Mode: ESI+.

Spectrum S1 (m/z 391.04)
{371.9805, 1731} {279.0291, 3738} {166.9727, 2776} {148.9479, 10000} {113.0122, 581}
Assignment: Reads as inorganic or metal-containing ion. (p = 0.65). Retention time: 51.7 min.

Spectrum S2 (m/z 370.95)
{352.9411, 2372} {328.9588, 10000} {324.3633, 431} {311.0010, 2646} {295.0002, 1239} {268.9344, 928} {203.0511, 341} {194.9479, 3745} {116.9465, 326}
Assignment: Reads as inorganic or metal-containing ion. (p = 0.65). Retention time: 50.7 min.

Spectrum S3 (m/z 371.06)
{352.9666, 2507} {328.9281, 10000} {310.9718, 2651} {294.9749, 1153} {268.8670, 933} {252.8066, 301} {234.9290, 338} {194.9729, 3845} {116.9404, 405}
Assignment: Reads as inorganic or metal-containing ion. (p = 0.65). Retention time: 51.5 min.

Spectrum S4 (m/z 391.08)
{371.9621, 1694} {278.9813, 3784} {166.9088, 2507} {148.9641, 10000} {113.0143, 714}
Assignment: Reads as inorganic or metal-containing ion. (p = 0.65). Retention time: 50.9 min.

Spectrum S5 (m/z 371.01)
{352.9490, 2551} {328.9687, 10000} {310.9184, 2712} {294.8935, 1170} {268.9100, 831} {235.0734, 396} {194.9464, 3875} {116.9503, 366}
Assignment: Reads as inorganic or metal-containing ion. (p = 0.65). Retention time: 50.8 min.

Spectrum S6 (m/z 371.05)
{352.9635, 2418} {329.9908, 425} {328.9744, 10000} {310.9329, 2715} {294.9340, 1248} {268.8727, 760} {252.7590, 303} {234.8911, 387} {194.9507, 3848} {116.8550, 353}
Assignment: Reads as inorganic or metal-containing ion. (p = 0.65). Retention time: 51.4 min.

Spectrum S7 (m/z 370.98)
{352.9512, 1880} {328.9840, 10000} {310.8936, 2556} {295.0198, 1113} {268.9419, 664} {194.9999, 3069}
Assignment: Reads as inorganic or metal-containing ion. (p = 0.65). Retention time: 51.0 min.

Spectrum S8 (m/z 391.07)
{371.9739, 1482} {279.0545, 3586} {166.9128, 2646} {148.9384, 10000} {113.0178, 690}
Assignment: Reads as inorganic or metal-containing ion. (p = 0.65). Retention time: 51.2 min.

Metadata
Study organism: Uncultured marine microbial community
MS platform: LTQ
Study design: Intact polar lipids were extracted from marine particulate organic matter collected in the water column of a Pacific Ocean trench region. Runs are labelled by sampling depth and ionization mode.
Material: marine particulate organic matter
Setting: water column depth 140 m
Method: positive ionization, LTQ
Extract: intact polar lipids
Title: Intact Polar Lipids from Marine Particulate Org Surface
